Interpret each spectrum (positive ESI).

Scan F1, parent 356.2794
250.1883 93
249.1846 988
178.0948 27
177.0909 457 C11H13O2+
176.1193 363 C12H16O+•
175.1119 35
162.0998 60
161.0959 999 C11H13O+
160.1250 74
159.1169 36
159.0800 32
133.1012 31
123.0442 76 C7H7O2+
118.0773 169 C9H10+•
73.0467 30
Interpretation: [M+NH4]+ of C20H34O4; best candidate, uncertain: 1,4-bis(2-tert-butylperoxypropan-2-yl)benzene, CC(C)(C)OOC(C)(C)c1ccc(C(C)(C)OOC(C)(C)C)cc1. It comes off at 7.3 min.
Chance of each structure for C20H34O4 [M+NH4]+: 1,4-bis(2-tert-butylperoxypropan-2-yl)benzene, CC(C)(C)OOC(C)(C)c1ccc(C(C)(C)OOC(C)(C)C)cc1, p=0.57 | not listed, p=0.43

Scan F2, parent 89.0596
89.0597 91 C4H9O2+ precursor
72.0442 144
70.0651 67
61.9660 73
61.0285 999 C2H5O2+
55.0106 40
Interpretation: [M+H]+ of C4H8O2; a weak lead is Ethyl acetate, CCOC(C)=O or something close to it. It comes off at 7.2 min.
Chance of each structure for C4H8O2 [M+H]+: Ethyl acetate, CCOC(C)=O, p=0.40 | not listed, p=0.60

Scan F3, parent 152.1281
136.1048 23
135.1014 391 C6H15O3+
125.0596 41
123.0441 37
117.0909 195 C6H13O2+
111.9682 63
107.0856 38
93.0698 52
90.0630 23
89.0596 592 C4H9O2+
74.0680 44
73.0647 999 C4H9O+
70.9417 24
59.0493 38
Interpretation: [M+NH4]+ of C6H14O3; best candidate, uncertain: 2-(2-Ethoxyethoxy)ethanol, CCOCCOCCO. Likely class: Organooxygen compounds. It comes off at 7.3 min.
Chance of each structure for C6H14O3 [M+NH4]+: 2-(2-Ethoxyethoxy)ethanol, CCOCCOCCO, p=0.54 | not listed, p=0.46

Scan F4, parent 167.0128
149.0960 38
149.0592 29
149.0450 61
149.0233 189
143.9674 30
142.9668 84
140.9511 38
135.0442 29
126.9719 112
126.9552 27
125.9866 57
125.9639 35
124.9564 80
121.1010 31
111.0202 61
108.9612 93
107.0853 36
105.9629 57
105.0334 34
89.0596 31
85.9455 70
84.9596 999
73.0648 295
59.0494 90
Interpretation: Small ions: 59.0494 C3H7O+. It comes off at 7.3 min.

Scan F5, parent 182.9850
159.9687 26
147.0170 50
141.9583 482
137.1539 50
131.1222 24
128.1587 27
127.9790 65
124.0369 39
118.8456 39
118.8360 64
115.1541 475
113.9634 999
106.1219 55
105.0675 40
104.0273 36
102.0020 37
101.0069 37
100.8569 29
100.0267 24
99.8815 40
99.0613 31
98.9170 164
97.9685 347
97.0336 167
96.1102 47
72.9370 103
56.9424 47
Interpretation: Reads as inorganic or metal-containing ion. A better scan would help confirm this. It comes off at 7.4 min.

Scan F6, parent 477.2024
432.1427 299 C25H22NO6+
281.1013 48
281.0517 45
280.0966 954 C17H14NO3+
259.0610 49 C14H11O5+
245.0804 68 C14H13O4+
231.0660 60 C13H11O4+
221.0851 72
205.1334 80 C12H17N2O+
201.1015 50 C12H13N2O+
163.0390 80 C9H7O3+
160.0757 677 C10H10NO+
153.0182 84 C7H5O4+
149.0456 49
139.0388 171 C7H7O3+
135.0443 84 C8H7O2+
123.0443 151 C7H7O2+
122.0164 45
101.0064 38
64.9492 39
58.0653 999 C3H8N+
Interpretation: C27H29N2O6+; most likely C27H28N2O6 as [M+H]+. No structure assigned. It comes off at 7.3 min.
Chance of each structure for C27H28N2O6 [M+H]+: Yuremamine, CN(C)CCc1c2n(c3ccccc13)C(c1cc(O)c(O)c(O)c1)C(O)C2c1ccc(O)cc1O, p=0.46 | CN(C)CCc1c(C2c3ccc(O)cc3OC(c3cc(O)c(O)c(O)c3)C2O)[nH]c2ccccc12, p=0.17 | not listed, p=0.37

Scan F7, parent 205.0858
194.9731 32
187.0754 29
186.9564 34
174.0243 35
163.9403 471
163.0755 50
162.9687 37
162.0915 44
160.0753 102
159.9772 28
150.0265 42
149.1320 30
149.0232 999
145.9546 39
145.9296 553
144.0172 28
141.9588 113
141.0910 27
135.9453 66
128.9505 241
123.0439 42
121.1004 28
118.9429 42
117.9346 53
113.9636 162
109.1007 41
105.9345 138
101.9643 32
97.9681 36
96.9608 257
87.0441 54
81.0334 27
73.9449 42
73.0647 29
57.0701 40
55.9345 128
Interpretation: [M+H-H2O]+ of C12H14O4; best candidate, uncertain: Monobutyl phthalate, CCCCOC(=O)c1ccccc1C(=O)O. Much of the strong signal is not assigned to this ion. It comes off at 7.3 min.

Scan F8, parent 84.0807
84.0806 999 C5H10N+ precursor
74.9424 141
67.0540 192 C5H7+
56.0496 335 C3H6N+
55.8904 143
55.0545 170 C4H7+
Interpretation: C5H10N+; most likely C5H9N as [M+H]+. No structure assigned. It comes off at 7.3 min.
Chance of each structure for C5H9N [M+H]+: 5-methyl-1-azaspiro[2.2]pentane, CC1CC12CN2, p=0.18 | 1,2,3,6-Tetrahydropyridine, C1=CCNCC1, p=0.12 | 2-prop-1-enylaziridine, CC=CC1CN1, p=0.07 | not listed, p=0.63

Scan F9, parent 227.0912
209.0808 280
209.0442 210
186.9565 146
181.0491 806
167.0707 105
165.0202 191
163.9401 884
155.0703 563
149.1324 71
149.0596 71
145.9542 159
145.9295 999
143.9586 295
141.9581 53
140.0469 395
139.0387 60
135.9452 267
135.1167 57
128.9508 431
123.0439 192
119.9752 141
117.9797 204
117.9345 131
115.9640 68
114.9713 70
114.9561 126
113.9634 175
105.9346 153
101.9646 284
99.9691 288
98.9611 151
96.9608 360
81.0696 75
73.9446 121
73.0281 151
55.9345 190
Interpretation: C11H15O5+; most likely C11H14O5 as [M+H]+. No structure assigned. Much of the strong signal is not assigned to this ion. It comes off at 7.3 min.

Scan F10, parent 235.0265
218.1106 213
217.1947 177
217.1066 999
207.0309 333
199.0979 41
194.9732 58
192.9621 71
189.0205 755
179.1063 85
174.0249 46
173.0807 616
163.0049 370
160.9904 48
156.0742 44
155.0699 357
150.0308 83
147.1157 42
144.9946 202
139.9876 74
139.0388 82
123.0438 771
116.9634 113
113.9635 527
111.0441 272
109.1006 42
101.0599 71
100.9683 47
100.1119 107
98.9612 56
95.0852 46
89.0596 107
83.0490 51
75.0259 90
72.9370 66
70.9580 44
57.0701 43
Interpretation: Precursor loses CO to 207.0309, CH2O2 to 189.0205, SO3 to 155.0699. Small ions: 155.0699 C8H11O3+, 139.0388 C7H7O3+, 123.0438 C7H7O2+, 111.0441 C6H7O2+, 101.0599 C5H9O2+, 89.0596 C4H9O2+, 83.0490 C5H7O+. It comes off at 7.2 min.

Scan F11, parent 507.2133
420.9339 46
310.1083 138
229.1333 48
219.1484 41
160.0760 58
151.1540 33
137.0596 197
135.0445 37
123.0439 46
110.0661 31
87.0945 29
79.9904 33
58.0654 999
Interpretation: Tentative formulas, best first: C28H31N2O7+, score 0.15. Small ions: 58.0654 C3H8N+. It comes off at 7.2 min.

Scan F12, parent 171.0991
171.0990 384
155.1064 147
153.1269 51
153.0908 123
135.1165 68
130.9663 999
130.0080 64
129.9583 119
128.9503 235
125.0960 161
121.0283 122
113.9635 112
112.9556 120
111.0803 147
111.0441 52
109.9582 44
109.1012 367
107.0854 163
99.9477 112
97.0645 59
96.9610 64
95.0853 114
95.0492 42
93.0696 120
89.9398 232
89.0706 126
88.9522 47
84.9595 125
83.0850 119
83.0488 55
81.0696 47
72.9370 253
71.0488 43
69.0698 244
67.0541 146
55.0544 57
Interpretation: Composition C7H16NaO3+; not identified further. This ion alone may not settle the call. Much of the strong signal is not assigned to this ion. It comes off at 7.3 min.

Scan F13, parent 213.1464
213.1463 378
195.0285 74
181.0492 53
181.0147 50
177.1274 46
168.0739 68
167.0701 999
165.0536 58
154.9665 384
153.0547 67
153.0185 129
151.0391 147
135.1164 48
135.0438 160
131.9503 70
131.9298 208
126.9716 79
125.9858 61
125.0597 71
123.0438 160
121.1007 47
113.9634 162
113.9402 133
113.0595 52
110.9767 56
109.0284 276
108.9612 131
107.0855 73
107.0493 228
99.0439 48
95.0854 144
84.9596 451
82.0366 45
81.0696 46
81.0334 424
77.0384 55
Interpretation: Best ion formula, uncertain: C10H22NaO3+. This ion alone may not settle the call. Much of the strong signal is not assigned to this ion. It comes off at 7.3 min.

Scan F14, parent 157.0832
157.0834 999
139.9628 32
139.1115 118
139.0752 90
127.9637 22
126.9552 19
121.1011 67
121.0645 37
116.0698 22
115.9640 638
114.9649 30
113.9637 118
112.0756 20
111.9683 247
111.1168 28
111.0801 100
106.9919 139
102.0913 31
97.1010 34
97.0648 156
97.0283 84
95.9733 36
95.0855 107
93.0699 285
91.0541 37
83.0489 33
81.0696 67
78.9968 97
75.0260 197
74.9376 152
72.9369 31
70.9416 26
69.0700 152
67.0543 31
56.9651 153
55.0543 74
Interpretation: Best ion formula, uncertain: C6H14NaO3+. This ion alone may not settle the call. Much of the strong signal is not assigned to this ion. It comes off at 7.2 min.

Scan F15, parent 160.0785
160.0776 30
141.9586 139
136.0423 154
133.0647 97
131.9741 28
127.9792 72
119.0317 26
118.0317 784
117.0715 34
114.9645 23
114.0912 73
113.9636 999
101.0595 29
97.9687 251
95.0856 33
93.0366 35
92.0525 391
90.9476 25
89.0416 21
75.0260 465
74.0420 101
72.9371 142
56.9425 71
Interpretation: Precursor loses C3H6 to 118.0317. Small ions: 114.0912 C6H12NO+. It comes off at 7.4 min.

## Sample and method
Organisms in the study include: Aspergillaceae sp., Meruliaceae sp.
MS platform: Q Exactive Plus
Preparation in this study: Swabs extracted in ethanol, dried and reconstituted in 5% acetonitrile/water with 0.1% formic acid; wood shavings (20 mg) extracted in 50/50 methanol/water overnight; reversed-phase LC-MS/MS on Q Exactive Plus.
Extract: 50/50 methanol/water
Material: unwetted wood shavings
Project: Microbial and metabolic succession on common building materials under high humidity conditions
Keywords: metabolomics, built environment, wood
